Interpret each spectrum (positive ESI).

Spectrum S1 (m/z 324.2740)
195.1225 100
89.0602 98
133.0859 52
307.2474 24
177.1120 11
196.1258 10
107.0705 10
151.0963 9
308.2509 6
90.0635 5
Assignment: Precursor loses NH3 to 307.2474. Fragments: 307.2474 C16H35O5+, 195.1225 C8H19O5+, 89.0602 C4H9O2+. [M+NH4]+ of C16H34O5; best candidate, uncertain: CCCCCCCCOCCOCCOCCOCCO. Likely class: Organooxygen compounds. Confidence 0.63. Elutes at 287 s.
Chance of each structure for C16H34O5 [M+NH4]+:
CCCCCCCCOCCOCCOCCOCCO: 63%
other: 37%

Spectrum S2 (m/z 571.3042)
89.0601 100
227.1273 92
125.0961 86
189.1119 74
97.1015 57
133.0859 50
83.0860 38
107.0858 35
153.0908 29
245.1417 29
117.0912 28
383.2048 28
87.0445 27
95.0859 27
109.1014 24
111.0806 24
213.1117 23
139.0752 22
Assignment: Low-mass fragments fit 125.0961 C8H13O+, 117.0912 C6H13O2+, 107.0858 C8H11+, 97.1015 C7H13+, 95.0859 C7H11+, 89.0601 C4H9O2+, 87.0445 C4H7O2+, 83.0860 C6H11+. Candidate ion formulas, none certain: C28H47N2O8S+ (96% of fragment height). Elutes at 287 s.

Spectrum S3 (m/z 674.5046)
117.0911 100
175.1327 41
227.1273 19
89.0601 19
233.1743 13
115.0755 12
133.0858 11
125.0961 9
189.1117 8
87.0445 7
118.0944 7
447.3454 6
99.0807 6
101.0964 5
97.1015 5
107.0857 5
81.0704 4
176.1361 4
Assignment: Assigned ions: 227.1273 C12H19O4+, 175.1327 C9H19O3+, 117.0911 C6H13O2+. [M+NH4]+ of C33H68O12; best candidate, uncertain: PPG (11), CC(O)COC(C)COC(C)COC(C)COC(C)COC(C)COC(C)COC(C)COC(C)COC(C)COC(C)CO. Likely class: Organooxygen compounds. Confidence 0.51. Elutes at 288 s.
Chance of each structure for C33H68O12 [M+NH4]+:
PPG (11), CC(O)COC(C)COC(C)COC(C)COC(C)COC(C)COC(C)COC(C)COC(C)COC(C)COC(C)CO: 51%
other: 49%

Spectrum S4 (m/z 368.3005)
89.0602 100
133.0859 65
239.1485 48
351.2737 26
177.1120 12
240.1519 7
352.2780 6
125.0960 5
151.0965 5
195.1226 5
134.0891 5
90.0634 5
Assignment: Precursor loses NH3 to 351.2737. Fragments: 351.2737 C18H39O6+, 239.1485 C10H23O6+, 177.1120 C8H17O4+, 89.0602 C4H9O2+. Tentatively 3,6,9,12,15-Pentaoxatricosan-1-ol, CCCCCCCCOCCOCCOCCOCCOCCO or a related isomer (C18H38O6, [M+NH4]+). Likely class: Organooxygen compounds. Confidence 0.50. Elutes at 288 s.
Chance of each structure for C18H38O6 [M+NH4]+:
3,6,9,12,15-Pentaoxatricosan-1-ol, CCCCCCCCOCCOCCOCCOCCOCCO: 36%
other: 64%

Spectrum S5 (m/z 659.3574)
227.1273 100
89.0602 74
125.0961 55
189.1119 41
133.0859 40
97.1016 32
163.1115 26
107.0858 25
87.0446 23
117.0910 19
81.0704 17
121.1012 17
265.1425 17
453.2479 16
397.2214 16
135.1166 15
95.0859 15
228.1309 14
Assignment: Low-mass fragments fit 125.0961 C8H13O+, 121.1012 C9H13+, 117.0910 C6H13O2+, 107.0858 C8H11+, 97.1016 C7H13+, 89.0602 C4H9O2+, 87.0446 C4H7O2+, 81.0704 C6H9+. Candidate ion formulas, none certain: C40H51O8+ (96% of fragment height). Elutes at 288 s.

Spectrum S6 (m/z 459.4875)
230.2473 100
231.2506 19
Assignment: Tentative composition C28H63N2O2+. Confidence 0.71. Elutes at 288 s.

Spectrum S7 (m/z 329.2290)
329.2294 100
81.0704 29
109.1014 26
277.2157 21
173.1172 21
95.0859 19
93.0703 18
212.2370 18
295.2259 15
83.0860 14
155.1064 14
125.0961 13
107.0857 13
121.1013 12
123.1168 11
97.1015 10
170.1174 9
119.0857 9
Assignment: Ion C16H34NaO5+, likely [M+Na]+ of C16H34O5; structure open. Another ion of the same compound would help confirm this. Confidence 0.81. Elutes at 289 s.

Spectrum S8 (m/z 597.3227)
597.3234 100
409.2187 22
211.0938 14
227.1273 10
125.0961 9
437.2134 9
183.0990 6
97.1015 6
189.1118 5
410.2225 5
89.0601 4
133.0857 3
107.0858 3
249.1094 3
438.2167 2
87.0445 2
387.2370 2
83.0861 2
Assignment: Tentative composition C29H50NaO11+. Elutes at 289 s.

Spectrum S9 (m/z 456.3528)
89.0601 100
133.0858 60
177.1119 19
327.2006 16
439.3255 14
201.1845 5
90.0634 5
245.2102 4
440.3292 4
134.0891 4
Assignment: Assigned ions: 439.3255 C22H47O8+, 327.2006 C14H31O8+, 177.1119 C8H17O4+, 89.0601 C4H9O2+. [M+NH4]+ of C22H46O8; best candidate, uncertain: CCCCCCCCOCCOCCOCCOCCOCCOCCOCCO. Confidence 0.50. Elutes at 289 s.
Chance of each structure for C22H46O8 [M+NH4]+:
CCCCCCCCOCCOCCOCCOCCOCCOCCOCCO: 50%
CCCCC(CC)COCCOCCOCCOCCOCCOCCOCCO: 7%
other: 43%

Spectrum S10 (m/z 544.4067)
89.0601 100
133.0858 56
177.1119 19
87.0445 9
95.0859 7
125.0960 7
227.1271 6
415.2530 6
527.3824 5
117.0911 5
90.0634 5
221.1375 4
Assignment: [M+NH4]+ of C26H54O10; best candidate, uncertain: CCCCCCCCOCCOCCOCCOCCOCCOCCOCCOCCOCCO. Likely class: Organooxygen compounds. This scan alone may not settle the call. Confidence 0.53. Elutes at 290 s.
Chance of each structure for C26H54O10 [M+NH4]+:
CCCCCCCCOCCOCCOCCOCCOCCOCCOCCOCCOCCO: 53%
CCCCC(CC)COCCOCCOCCOCCOCCOCCOCCOCCOCCO: 3%
other: 44%

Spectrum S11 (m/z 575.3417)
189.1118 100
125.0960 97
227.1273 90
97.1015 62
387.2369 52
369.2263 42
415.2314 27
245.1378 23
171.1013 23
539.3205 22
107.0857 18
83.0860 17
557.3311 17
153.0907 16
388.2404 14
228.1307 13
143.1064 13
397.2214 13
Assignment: Precursor loses H2O to 557.3311, 2 H2O to 539.3205. Assigned ions: 227.1273 C12H19O4+, 189.1118 C9H17O4+, 125.0960 C8H13O+. Tentative composition C29H51O11+. Elutes at 290 s.

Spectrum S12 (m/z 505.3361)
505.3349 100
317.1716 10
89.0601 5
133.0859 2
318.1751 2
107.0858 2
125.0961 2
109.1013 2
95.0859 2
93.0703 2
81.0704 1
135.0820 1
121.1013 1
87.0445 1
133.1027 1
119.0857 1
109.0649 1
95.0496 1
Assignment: Ion C24H50NaO9+, likely [M+Na]+ of C24H50O9; structure open. Likely class: Organooxygen compounds. Another ion of the same compound would help confirm this. Confidence 0.85. Elutes at 290 s.

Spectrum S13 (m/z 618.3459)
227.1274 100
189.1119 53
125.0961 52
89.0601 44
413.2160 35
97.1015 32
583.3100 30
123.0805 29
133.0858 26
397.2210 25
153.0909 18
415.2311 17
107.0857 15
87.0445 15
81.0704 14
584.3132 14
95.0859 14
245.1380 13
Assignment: Precursor loses H2O + NH3 to 583.3100. Low-mass fragments fit 125.0961 C8H13O+, 123.0805 C8H11O+, 107.0857 C8H11+, 97.1015 C7H13+, 95.0859 C7H11+, 89.0601 C4H9O2+, 87.0445 C4H7O2+, 81.0704 C6H9+. Candidate ion formulas, none certain: C30H52NO12+ (93% of fragment height). Elutes at 290 s.

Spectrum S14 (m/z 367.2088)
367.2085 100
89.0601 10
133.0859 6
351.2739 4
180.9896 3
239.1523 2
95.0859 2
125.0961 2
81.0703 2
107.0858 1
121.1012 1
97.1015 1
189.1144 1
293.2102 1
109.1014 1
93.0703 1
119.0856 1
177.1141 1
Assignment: Ion C18H32NaO6+, likely [M+Na]+ of C18H32O6; structure open. This scan alone may not settle the call. Confidence 0.75. Elutes at 291 s.

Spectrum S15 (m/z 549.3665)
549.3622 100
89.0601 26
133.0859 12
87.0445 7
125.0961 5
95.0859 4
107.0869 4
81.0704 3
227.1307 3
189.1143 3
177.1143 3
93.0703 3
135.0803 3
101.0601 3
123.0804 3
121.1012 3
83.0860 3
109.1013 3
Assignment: Low-mass fragments fit 135.0803 C9H11O+, 125.0961 C8H13O+, 101.0601 C5H9O2+, 95.0859 C7H11+, 93.0703 C7H9+, 89.0601 C4H9O2+, 87.0445 C4H7O2+, 81.0704 C6H9+. Elutes at 291 s.

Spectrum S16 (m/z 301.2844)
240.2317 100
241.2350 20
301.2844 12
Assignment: Likely lauramidopropyl dimethylamine oxide, CCCCCCCCCCCC(=O)NCCC[N+](C)(C)[O-] or a close isomer (C17H36N2O2, [M+H]+). Likely class: Fatty Acyls. Confidence 0.76. Elutes at 291 s.
Chance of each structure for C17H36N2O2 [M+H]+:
lauramidopropyl dimethylamine oxide, CCCCCCCCCCCC(=O)NCCC[N+](C)(C)[O-]: 76%
other: 24%

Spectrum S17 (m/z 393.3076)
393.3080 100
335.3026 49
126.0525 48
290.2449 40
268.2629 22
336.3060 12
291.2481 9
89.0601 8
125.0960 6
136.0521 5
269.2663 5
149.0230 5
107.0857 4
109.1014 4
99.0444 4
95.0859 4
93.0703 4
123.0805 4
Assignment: Tentative composition C21H42N2NaO3+. Another ion of the same compound would help confirm this. Confidence 0.55. Elutes at 292 s.

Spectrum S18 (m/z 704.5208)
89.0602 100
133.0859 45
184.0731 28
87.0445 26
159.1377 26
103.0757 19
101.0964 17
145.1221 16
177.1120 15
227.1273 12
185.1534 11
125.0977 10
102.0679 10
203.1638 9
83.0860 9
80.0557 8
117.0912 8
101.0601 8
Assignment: Candidate ion formulas, none certain: C38H75NO8P+ (89% of fragment height). The first would be C38H74NO8P as [M+H]+. Assuming C38H75NO8P+: assigned ions: 184.0731 C5H15NO4P+, 87.0445 C4H7O2+. Elutes at 292 s.

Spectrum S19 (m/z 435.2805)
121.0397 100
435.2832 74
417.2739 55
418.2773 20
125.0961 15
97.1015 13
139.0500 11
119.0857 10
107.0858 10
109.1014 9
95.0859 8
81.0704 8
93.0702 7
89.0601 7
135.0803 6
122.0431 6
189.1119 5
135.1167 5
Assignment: Low-mass fragments fit 139.0500 C6H7N2O2+, 125.0961 C8H13O+, 119.0857 C9H11+, 109.1014 C8H13+, 107.0858 C8H11+, 97.1015 C7H13+, 95.0859 C7H11+, 81.0704 C6H9+. Elutes at 292 s.

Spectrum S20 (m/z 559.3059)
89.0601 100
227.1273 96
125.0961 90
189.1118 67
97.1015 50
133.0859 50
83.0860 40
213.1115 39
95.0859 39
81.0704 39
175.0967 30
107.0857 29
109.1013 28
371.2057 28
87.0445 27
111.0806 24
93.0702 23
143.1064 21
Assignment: Low-mass fragments fit 125.0961 C8H13O+, 109.1013 C8H13+, 107.0857 C8H11+, 97.1015 C7H13+, 95.0859 C7H11+, 89.0601 C4H9O2+, 83.0860 C6H11+, 81.0704 C6H9+. Elutes at 293 s.

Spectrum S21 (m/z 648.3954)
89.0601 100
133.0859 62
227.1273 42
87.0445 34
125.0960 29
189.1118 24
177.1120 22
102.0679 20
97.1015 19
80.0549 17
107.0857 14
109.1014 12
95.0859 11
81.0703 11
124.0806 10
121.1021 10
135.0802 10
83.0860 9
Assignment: Ion C32H58NO12+, likely [M+NH4]+ of C32H54O12; structure open. This scan alone may not settle the call. Confidence 0.84. Elutes at 293 s.

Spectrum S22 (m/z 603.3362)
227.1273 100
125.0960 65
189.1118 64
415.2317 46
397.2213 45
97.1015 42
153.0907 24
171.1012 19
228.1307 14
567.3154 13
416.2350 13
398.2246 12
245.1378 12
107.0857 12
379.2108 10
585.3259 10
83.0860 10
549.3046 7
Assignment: Precursor loses H2O to 585.3259, 2 H2O to 567.3154. Tentative composition C30H51O12+. Elutes at 293 s.

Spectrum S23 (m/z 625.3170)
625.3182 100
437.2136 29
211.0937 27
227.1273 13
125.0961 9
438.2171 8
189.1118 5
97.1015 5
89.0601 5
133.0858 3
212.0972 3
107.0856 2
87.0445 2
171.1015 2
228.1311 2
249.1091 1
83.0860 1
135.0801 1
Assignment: Main product ions: 437.2136 C21H34NaO8+, 227.1273 C12H19O4+, 211.0937 C9H16NaO4+, 189.1118 C9H17O4+, 125.0961 C8H13O+, 97.1015 C7H13+. Tentative composition C30H50NaO12+. Elutes at 294 s.

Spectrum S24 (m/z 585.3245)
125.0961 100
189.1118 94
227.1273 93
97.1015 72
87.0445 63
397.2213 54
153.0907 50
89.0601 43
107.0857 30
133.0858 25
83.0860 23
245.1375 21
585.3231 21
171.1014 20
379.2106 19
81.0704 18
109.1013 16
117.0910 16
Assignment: Tentative composition C30H49O11+. Elutes at 295 s.

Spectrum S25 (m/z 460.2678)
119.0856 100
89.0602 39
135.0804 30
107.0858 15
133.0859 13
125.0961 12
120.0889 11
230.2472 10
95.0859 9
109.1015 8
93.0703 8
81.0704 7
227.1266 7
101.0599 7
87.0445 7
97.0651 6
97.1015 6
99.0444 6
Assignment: Tentative composition C25H35N5NaO2+. This scan alone may not settle the call. Confidence 0.83. Elutes at 295 s.

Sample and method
Listed for the study as a whole: Homo sapiens, environmental samples
Mass spectrometer: Orbitrap (Q-Exactive)
Study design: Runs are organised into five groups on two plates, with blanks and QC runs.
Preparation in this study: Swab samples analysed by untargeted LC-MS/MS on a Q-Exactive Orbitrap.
Material: swab
